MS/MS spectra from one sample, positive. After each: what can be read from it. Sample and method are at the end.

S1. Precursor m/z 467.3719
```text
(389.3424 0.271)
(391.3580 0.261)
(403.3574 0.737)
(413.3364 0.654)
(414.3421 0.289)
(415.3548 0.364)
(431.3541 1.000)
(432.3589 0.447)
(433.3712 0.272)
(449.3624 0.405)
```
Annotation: Ion formula probably C28H51O5+. Eluted at 5.1 min.
Peak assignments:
m/z 389.3424 C26H45O2+
m/z 391.3580 C26H47O2+
m/z 403.3574 C27H47O2+
m/z 431.3541 C28H47O3+
m/z 449.3624 C28H49O4+

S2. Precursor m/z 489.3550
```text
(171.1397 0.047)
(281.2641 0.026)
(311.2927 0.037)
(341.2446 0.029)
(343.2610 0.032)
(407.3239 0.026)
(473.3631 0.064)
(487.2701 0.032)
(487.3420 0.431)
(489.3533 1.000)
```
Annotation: The ion is C30H49O5+. This scan alone may not settle the call. Eluted at 5.1 min.

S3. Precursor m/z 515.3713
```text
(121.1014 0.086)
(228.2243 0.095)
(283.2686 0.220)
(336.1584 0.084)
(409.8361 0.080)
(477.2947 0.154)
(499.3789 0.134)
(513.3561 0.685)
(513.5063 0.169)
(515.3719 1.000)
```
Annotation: Ion formula probably C32H51O5+. The call may need more than this one scan. Eluted at 5.2 min.

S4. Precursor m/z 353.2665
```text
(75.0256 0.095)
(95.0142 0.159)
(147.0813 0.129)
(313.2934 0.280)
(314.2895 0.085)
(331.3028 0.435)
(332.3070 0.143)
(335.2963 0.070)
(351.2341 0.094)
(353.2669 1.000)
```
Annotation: The ion is C19H38NaO4+. Another ion of the same compound would help confirm this. Eluted at 5.2 min.

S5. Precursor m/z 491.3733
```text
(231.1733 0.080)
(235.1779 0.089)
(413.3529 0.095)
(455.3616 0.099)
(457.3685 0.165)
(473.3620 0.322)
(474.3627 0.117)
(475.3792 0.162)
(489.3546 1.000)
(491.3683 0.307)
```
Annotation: Ion formula probably C30H51O5+. Eluted at 5.2 min.

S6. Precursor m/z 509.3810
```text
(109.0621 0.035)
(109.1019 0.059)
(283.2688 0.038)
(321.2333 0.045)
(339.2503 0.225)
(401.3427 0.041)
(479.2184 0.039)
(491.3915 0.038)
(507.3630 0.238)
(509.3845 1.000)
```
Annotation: Ion formula probably C28H54NaO6+. Eluted at 5.3 min.

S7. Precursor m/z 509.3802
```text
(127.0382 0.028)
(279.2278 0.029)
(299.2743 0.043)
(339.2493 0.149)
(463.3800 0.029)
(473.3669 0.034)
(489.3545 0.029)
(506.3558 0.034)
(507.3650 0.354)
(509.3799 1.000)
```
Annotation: Ion formula probably C30H53O6+. This scan alone may not settle the call. Eluted at 5.3 min.

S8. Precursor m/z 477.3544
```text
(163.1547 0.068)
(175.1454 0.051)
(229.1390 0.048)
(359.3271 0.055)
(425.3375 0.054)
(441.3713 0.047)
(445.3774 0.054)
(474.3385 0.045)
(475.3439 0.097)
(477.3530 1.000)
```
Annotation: Ion formula probably C27H50NaO5+. Another ion of the same compound would help confirm this. Eluted at 5.3 min.

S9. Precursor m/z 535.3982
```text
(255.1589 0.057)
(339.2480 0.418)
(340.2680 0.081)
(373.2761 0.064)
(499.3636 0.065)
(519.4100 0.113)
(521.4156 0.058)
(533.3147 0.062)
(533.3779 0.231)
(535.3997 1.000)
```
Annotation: No annotation. Eluted at 5.3 min.

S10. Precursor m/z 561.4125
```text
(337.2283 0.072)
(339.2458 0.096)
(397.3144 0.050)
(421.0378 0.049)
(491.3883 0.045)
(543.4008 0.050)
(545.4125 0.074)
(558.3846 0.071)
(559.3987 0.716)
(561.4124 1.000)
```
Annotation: Ion formula probably C34H57O6+. This scan alone may not settle the call. Eluted at 5.3 min.

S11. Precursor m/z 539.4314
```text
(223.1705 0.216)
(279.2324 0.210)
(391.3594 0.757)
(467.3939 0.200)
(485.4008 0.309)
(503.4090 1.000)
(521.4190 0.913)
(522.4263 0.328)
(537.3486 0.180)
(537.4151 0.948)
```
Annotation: Ion formula probably C32H59O6+. Eluted at 5.3 min.
Peak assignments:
m/z 223.1705 C14H23O2+
m/z 279.2324 C18H31O2+
m/z 391.3594 C26H47O2+
m/z 485.4008 C32H53O3+
m/z 503.4090 C32H55O4+
m/z 521.4190 C32H57O5+

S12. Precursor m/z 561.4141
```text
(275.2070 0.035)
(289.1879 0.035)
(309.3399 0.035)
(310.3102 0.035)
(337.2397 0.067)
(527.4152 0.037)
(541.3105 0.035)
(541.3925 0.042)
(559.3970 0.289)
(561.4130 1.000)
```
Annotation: Ion formula probably C34H57O6+. This scan alone may not settle the call. Eluted at 5.3 min.

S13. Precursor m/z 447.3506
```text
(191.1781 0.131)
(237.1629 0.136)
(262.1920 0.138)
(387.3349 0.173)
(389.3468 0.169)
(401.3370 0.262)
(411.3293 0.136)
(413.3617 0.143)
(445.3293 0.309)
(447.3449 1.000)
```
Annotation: Ion formula probably C28H47O4+. This scan alone may not settle the call. Eluted at 5.3 min.

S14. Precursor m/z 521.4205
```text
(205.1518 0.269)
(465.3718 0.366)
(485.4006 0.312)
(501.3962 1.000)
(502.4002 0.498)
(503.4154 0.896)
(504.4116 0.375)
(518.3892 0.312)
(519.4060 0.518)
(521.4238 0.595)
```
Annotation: Ion formula probably C32H57O5+. This scan alone may not settle the call. Eluted at 5.3 min.

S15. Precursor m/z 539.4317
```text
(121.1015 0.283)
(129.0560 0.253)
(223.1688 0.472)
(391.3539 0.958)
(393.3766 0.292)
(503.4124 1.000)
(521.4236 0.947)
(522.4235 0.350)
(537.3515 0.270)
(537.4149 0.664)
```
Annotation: Ion formula probably C32H59O6+. This scan alone may not settle the call. Eluted at 5.3 min.
Peak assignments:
m/z 121.1015 C9H13+
m/z 129.0560 C6H9O3+
m/z 223.1688 C14H23O2+
m/z 391.3539 C26H47O2+
m/z 393.3766 C26H49O2+
m/z 503.4124 C32H55O4+
m/z 521.4236 C32H57O5+

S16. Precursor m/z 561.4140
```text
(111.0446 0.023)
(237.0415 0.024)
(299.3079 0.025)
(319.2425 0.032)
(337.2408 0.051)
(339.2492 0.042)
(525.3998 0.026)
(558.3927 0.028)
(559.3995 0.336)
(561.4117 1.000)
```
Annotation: Ion formula probably C32H58NaO6+. This scan alone may not settle the call. Eluted at 5.3 min.

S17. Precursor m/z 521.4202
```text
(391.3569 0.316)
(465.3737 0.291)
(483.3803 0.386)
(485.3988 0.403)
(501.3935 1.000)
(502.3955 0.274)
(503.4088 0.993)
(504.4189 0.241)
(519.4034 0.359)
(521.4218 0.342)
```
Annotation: Ion formula probably C32H57O5+. This scan alone may not settle the call. Eluted at 5.4 min.

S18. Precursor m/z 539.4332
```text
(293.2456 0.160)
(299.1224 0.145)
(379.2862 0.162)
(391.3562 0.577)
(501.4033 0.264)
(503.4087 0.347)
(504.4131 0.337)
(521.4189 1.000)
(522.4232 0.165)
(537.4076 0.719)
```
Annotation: Ion formula probably C32H59O6+. This scan alone may not settle the call. Eluted at 5.4 min.
Peak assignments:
m/z 293.2456 C19H33O2+
m/z 379.2862 C23H39O4+
m/z 391.3562 C26H47O2+
m/z 503.4087 C32H55O4+
m/z 521.4189 C32H57O5+

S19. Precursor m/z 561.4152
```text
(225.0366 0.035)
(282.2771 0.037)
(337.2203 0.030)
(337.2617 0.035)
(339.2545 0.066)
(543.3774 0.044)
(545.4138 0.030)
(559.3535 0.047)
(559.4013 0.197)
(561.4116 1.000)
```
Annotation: Ion formula probably C34H57O6+. This scan alone may not settle the call. Eluted at 5.4 min.

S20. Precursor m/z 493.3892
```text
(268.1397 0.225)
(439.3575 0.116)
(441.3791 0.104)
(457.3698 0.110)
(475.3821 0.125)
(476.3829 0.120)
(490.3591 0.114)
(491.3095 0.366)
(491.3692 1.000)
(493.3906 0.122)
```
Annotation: Ion formula probably C30H53O5+. Eluted at 5.4 min.

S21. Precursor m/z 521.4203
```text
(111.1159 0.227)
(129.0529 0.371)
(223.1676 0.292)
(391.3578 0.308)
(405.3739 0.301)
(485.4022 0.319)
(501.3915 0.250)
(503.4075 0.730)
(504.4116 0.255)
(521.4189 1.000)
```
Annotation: Ion formula probably C32H57O5+. This scan alone may not settle the call. Eluted at 5.4 min.
Peak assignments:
m/z 111.1159 C8H15+
m/z 129.0529 C6H9O3+
m/z 223.1676 C14H23O2+
m/z 391.3578 C26H47O2+
m/z 405.3739 C27H49O2+
m/z 485.4022 C32H53O3+
m/z 503.4075 C32H55O4+
m/z 521.4189 C32H57O5+ (precursor)

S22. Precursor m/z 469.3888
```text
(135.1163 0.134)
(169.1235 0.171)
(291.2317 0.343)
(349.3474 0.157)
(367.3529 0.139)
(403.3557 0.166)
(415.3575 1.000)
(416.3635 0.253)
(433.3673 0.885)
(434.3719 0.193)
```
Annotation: Ion formula probably C28H53O5+. Eluted at 5.4 min.
Peak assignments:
m/z 135.1163 C10H15+
m/z 169.1235 C10H17O2+
m/z 349.3474 C24H45O+
m/z 403.3557 C27H47O2+
m/z 415.3575 C28H47O2+
m/z 433.3673 C28H49O3+

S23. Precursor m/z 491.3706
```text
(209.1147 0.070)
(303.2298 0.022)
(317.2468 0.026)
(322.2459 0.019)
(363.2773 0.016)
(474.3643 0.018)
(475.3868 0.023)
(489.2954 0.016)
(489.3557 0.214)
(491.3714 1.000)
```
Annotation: Ion formula probably C30H51O5+. This scan alone may not settle the call. Eluted at 5.4 min.

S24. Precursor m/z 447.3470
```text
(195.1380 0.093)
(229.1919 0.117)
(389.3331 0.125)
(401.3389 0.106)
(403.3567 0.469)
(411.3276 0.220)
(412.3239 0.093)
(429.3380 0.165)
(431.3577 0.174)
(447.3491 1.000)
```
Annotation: Ion formula probably C28H47O4+. Eluted at 5.4 min.
Peak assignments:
m/z 195.1380 C12H19O2+
m/z 401.3389 C27H45O2+
m/z 403.3567 C27H47O2+
m/z 411.3276 C28H43O2+
m/z 429.3380 C28H45O3+
m/z 447.3491 C28H47O4+ (precursor)

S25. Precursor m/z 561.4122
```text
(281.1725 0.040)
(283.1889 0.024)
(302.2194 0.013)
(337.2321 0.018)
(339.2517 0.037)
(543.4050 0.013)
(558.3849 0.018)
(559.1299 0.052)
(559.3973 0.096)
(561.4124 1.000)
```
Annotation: Ion formula probably C32H58NaO6+. This scan alone may not settle the call. Eluted at 5.4 min.

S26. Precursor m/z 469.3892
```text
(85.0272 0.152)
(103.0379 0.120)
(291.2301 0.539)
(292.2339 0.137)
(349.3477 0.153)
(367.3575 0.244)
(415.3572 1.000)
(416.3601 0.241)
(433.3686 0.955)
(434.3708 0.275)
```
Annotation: Ion formula probably C28H53O5+. Eluted at 5.4 min.
Peak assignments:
m/z 85.0272 C4H5O2+
m/z 103.0379 C4H7O3+
m/z 349.3477 C24H45O+
m/z 367.3575 C24H47O2+
m/z 415.3572 C28H47O2+
m/z 433.3686 C28H49O3+

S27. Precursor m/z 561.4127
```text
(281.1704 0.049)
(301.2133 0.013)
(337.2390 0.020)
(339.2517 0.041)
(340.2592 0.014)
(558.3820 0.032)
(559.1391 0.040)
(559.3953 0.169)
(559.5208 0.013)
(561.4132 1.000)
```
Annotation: Ion formula probably C32H58NaO6+. This scan alone may not settle the call. Eluted at 5.4 min.

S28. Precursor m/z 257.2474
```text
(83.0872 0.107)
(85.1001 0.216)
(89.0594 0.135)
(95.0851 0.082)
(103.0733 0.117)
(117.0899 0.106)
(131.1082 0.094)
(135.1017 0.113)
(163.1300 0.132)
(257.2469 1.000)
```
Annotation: Likely formula C16H32O2 ([M+H]+, ion C16H33O2+). Eluted at 5.4 min.

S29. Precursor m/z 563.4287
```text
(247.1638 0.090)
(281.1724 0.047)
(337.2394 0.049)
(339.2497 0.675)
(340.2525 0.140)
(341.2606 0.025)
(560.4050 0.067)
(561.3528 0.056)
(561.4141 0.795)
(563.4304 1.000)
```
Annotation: Likely formula C32H60O6 ([M+Na]+, ion C32H60NaO6+). Eluted at 5.4 min.

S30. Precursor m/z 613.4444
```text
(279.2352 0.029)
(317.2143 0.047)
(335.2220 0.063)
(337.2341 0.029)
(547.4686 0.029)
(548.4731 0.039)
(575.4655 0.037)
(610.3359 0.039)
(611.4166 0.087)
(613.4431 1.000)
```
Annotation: Ion formula probably C36H62NaO6+. Another ion of the same compound would help confirm this. Eluted at 5.5 min.

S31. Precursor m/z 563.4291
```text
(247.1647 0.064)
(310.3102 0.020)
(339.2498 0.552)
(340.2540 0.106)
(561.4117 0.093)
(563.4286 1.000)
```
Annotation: Ion formula probably C32H60NaO6+. Eluted at 5.5 min.
Peak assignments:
m/z 247.1647 C14H24NaO2+
m/z 563.4286 C32H60NaO6+ (precursor)

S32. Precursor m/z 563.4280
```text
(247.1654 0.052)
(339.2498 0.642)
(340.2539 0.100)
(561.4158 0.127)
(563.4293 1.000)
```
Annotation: Ion formula probably C32H60NaO6+. Eluted at 5.5 min.
Peak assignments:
m/z 247.1654 C14H24NaO2+
m/z 563.4293 C32H60NaO6+ (precursor)

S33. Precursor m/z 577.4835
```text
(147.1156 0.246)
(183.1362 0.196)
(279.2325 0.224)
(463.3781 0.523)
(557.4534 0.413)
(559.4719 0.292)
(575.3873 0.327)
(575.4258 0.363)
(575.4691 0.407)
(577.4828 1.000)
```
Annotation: Ion formula probably C36H65O5+. Eluted at 5.5 min.

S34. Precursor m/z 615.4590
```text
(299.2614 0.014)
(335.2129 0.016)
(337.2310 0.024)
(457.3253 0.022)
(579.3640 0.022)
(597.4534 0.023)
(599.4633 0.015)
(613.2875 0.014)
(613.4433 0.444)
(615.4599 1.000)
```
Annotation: Ion formula probably C36H64NaO6+. Eluted at 5.5 min.

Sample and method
Organism or sample type: Homo sapiens
Instrument: maXis
Data set: DrugMetabolism
Accession: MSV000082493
